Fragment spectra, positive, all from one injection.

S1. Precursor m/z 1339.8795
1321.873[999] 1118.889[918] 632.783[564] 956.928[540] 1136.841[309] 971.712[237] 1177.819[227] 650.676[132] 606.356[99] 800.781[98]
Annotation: Tentatively CCCCCCCCCCCCCC=CC(O)C(COC1OC(CO)C(OC2OC(CO)C(OC3OC(CO)C(O)C(O)C3NC(C)=O)C(OC3OC(CO)C(O)C(O)C3O)C2O)C(O)C1O)NC(=O)CCCCCCCCCCCCCCCCCCCCCCC or a related isomer (C68H126N2O23, [M+H]+). This ion alone may not settle the call. Eluted at 3634 s.
Fragment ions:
1321.873: C68H125N2O22+ (loss of H2O)
1136.841: C61H118NO17+
971.712: C53H99N2O13+

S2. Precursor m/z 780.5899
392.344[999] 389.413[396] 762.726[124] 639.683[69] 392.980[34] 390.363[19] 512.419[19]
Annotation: Tentative composition C45H83NO7P+. Class: Glycerophospholipids. Eluted at 3654 s.
Fragment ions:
389.413: C28H53+

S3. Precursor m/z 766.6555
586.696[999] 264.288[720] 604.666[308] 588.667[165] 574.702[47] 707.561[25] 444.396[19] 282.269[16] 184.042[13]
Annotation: Composition C46H88NO7+; not identified further. A better scan would help confirm this. Much of the strong signal is not assigned to this ion. Eluted at 3679 s.

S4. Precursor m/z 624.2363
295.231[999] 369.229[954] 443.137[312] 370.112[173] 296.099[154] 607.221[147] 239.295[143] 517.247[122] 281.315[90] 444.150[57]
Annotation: Reads as siloxane background ion. A better scan would help confirm this. Eluted at 3700 s.

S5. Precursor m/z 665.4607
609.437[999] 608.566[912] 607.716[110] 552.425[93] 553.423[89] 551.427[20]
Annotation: Tentative composition C42H64O4P+. The selected precursor is its M+2 isotope peak. Eluted at 3605 s.

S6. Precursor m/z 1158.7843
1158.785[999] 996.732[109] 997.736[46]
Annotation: Tentatively CCCCCCCCCCCCCC=CC(O)C(COC1OC(CO)C(O)C(OC2OC(CO)C(O)C(O)C2O)C1OC1OC(CO)C(O)C(O)C1O)NC(=O)CCCCCCCCCCCCCCCCCCCCCCC or a related isomer (C60H113NO18, [M+Na]+). Class: Sphingolipids. Eluted at 3696 s.
Chance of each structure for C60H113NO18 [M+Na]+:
CCCCCCCCCCCCCC=CC(O)C(COC1OC(CO)C(O)C(OC2OC(CO)C(O)C(O)C2O)C1OC1OC(CO)C(O)C(O)C1O)NC(=O)CCCCCCCCCCCCCCCCCCCCCCC, p=33%
CCCCCCCCCCCCCC=CC(O)C(COC1OC(COC2OC(CO)C(OC3OC(CO)C(O)C(O)C3O)C(O)C2O)C(O)C(O)C1O)NC(=O)CCCCCCCCCCCCCCCCCCCCCCC, p=9%
CCCCCCCCCCCCCC=CC(O)C(COC1OC(CO)C(OC2OC(CO)C(OC3OC(CO)C(O)C(O)C3O)C(O)C2O)C(O)C1O)NC(=O)CCCCCCCCCCCCCCCCCCCCCCC, p=7%
iGb3Cer d18:1/24:0, CCCCCCCCCCCCCC=CC(O)C(COC1OC(CO)C(OC2OC(CO)C(O)C(OC3OC(CO)C(O)C(O)C3O)C2O)C(O)C1O)NC(=O)CCCCCCCCCCCCCCCCCCCCCCC, p=5%
something else, p=46%
Fragment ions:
1158.785: C60H113NNaO18+ precursor
996.732: C54H103NNaO13+ (loss of C6H10O5)

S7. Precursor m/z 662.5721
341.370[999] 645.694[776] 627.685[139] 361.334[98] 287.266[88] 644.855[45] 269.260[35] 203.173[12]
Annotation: Tentative composition C41H76NO5+. A better scan would help confirm this. Much of the strong signal is not assigned to this ion. Eluted at 3696 s.

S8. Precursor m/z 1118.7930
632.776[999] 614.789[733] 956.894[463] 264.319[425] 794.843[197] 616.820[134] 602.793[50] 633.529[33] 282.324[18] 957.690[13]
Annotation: Composition C60H112NO17+; not identified further. A better scan would help confirm this. Much of the strong signal is not assigned to this ion. Eluted at 3698 s.

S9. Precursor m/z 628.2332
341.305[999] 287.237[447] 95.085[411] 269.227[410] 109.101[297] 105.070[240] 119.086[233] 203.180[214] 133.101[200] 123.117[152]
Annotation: By mass alone: 133.101 C10H13+, 123.117 C9H15+, 119.086 C9H11+, 109.101 C8H13+, 105.070 C8H9+, 95.085 C7H11+. No formula scored well. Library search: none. Eluted at 3704 s.

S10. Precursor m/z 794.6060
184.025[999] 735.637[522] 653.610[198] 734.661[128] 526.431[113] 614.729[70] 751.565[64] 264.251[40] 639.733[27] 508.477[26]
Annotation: Tentative composition C46H85NO7P+. Eluted at 3643 s.

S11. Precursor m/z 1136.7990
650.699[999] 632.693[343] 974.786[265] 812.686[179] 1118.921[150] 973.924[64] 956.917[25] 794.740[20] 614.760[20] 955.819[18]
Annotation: Tentative composition C60H114NO18+. A better scan would help confirm this. Eluted at 3601 s.

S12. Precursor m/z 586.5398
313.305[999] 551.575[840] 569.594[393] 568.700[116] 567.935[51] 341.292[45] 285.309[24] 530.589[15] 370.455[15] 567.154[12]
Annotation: Tentative composition C35H72NO5+. A better scan would help confirm this. Much of the strong signal is not assigned to this ion. Eluted at 3657 s.

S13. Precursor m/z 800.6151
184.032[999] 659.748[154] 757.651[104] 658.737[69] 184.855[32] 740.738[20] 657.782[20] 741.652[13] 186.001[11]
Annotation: Tentative composition C45H87NO8P+. A better scan would help confirm this. Eluted at 3637 s.

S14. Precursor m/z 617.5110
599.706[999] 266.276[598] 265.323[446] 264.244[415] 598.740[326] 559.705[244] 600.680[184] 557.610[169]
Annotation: Composition C37H70NaO5+; not identified further. A better scan would help confirm this. Eluted at 3692 s.

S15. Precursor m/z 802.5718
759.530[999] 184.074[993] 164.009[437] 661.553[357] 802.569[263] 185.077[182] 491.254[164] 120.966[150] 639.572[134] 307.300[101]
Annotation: Tentative composition C45H82NNaO7P+. Class: Glycerophospholipids. Eluted at 3666 s.
Fragment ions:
802.569: C45H82NNaO7P+ precursor
759.530: C43H77NaO7P+ (loss of C2H5N)
639.572: C43H75O3+ (loss of C2H7NNaO4P)
491.254: C25H41NaO6P+
307.300: C21H39O+
164.009: C2H8NNaO4P+

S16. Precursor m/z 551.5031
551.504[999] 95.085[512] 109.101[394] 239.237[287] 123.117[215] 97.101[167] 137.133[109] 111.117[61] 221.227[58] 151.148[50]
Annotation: Composition C35H67O4+; not identified further. Class: Glycerolipids. Eluted at 3658 s.
Fragment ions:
551.504: C35H67O4+ precursor
239.237: C16H31O+
221.227: C16H29+
151.148: C11H19+
137.133: C10H17+
123.117: C9H15+
111.117: C8H15+
109.101: C8H13+
97.101: C7H13+
95.085: C7H11+

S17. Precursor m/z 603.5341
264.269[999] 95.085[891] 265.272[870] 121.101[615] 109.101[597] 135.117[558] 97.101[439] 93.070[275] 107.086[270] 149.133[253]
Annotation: Tentative composition C39H71O4+. A better scan would help confirm this. Eluted at 3698 s.
Fragment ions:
149.133: C11H17+
135.117: C10H15+
121.101: C9H13+
109.101: C8H13+
107.086: C8H11+
97.101: C7H13+
95.085: C7H11+
93.070: C7H9+

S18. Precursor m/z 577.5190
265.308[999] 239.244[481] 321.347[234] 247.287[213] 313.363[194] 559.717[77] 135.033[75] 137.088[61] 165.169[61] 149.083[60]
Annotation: Composition C37H69O4+; not identified further. A better scan would help confirm this. Much of the strong signal is not assigned to this ion. Eluted at 3677 s.

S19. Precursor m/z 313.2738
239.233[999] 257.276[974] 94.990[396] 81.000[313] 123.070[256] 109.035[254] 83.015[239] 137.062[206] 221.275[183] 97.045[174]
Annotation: Composition C19H37O3+; not identified further. A better scan would help confirm this. Much of the strong signal is not assigned to this ion. Eluted at 3662 s.

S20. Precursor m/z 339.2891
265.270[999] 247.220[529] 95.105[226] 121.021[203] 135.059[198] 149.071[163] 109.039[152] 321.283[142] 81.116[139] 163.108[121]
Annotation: Composition C21H39O3+; not identified further. A better scan would help confirm this. Much of the strong signal is not assigned to this ion. Eluted at 3694 s.

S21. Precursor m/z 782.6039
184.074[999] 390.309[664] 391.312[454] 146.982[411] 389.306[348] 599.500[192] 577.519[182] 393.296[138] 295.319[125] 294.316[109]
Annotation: No formula scored well. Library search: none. Eluted at 3657 s.

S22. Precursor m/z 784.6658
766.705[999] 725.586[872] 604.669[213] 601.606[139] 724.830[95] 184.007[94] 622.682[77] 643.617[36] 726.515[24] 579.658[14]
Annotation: Composition C46H90NO8+; not identified further. A better scan would help confirm this. Eluted at 3677 s.

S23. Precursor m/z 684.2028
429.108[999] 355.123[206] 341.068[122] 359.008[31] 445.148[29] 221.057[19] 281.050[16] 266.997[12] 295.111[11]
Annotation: Reads as siloxane background ion. A better scan would help confirm this. Eluted at 3669 s.

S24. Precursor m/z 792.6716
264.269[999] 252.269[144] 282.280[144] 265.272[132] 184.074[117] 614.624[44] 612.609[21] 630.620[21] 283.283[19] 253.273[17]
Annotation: Tentatively the lipid HexCer 42:2;O2 (C48H91NO8, [M+H-H2O]+). Eluted at 3675 s.
Fragment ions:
614.624: C42H80NO+ (loss of C6H10O6)
282.280: C18H36NO+
264.269: C18H34N+
252.269: C17H34N+
184.074: C9H12O4+•

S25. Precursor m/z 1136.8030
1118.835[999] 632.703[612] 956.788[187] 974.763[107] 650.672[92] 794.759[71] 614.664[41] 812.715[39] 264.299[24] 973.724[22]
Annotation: Tentative composition C60H114NO18+. This ion alone may not settle the call. Much of the strong signal is not assigned to this ion. Eluted at 3688 s.

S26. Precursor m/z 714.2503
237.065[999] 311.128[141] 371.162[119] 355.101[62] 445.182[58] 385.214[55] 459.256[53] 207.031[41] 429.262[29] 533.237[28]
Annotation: Ranked ion formulas (unconfirmed): C34H40N3O14+ (80% of fragment height). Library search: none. Eluted at 3627 s.

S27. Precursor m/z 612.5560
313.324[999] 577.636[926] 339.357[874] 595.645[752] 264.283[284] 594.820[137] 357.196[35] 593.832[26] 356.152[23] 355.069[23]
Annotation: Tentative composition C37H74NO5+. Much of the strong signal is not assigned to this ion. Eluted at 3673 s.

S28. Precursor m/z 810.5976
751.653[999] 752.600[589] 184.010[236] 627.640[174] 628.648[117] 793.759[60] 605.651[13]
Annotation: Tentative composition C46H85NO8P+. A better scan would help confirm this. Eluted at 3711 s.

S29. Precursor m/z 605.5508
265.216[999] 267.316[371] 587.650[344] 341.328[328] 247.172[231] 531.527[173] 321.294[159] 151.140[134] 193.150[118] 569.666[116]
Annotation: Tentative composition C39H73O4+. Eluted at 3630 s.

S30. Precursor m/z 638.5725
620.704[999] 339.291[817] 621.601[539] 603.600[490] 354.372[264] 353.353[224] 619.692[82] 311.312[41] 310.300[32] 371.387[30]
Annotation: Composition C39H76NO5+; not identified further. Much of the strong signal is not assigned to this ion. Eluted at 3690 s.

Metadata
Sample origin: Homo sapiens
Acquired on: LTQ Orbitrap Velos
Material: primary lung fibroblasts
Method: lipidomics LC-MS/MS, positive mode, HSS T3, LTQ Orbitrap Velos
Treatment: icMERS-CoV infection
Time: 36 h
Data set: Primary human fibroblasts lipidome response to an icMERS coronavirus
